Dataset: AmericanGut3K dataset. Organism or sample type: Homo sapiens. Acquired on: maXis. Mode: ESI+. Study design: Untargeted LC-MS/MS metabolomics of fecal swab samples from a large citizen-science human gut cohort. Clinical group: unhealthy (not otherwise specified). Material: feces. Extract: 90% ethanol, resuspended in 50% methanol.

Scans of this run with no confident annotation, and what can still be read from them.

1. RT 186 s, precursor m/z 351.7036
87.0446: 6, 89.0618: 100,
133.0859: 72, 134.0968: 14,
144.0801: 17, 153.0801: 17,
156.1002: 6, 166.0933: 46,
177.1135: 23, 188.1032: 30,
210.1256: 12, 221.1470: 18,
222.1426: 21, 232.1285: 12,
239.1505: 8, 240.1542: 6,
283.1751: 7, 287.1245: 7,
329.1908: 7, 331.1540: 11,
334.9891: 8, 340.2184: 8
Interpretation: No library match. Formula: undetermined. Fragments with one fitting formula: 144.0801 C10H10N+, 134.0968 C9H12N+, 133.0859 C6H13O3+, 87.0446 C4H7O2+.

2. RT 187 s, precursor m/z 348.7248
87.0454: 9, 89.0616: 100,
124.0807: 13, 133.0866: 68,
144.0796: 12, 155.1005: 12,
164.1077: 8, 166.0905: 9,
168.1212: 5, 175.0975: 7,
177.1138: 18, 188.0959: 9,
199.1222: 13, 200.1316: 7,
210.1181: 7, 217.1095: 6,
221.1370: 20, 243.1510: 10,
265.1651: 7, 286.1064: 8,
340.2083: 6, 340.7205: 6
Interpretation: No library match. Formula: undetermined. Fragments with one fitting formula: 133.0866 C6H13O3+.

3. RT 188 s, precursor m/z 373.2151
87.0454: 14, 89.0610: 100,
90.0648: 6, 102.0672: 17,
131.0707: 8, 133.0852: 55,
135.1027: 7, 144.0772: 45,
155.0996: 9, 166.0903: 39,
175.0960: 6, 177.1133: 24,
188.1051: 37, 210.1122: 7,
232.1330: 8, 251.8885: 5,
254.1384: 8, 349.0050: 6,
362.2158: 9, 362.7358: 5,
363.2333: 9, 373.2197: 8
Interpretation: Reads as magnesium adduct ion (MgC11H33N4O8+). (p = 0.58)
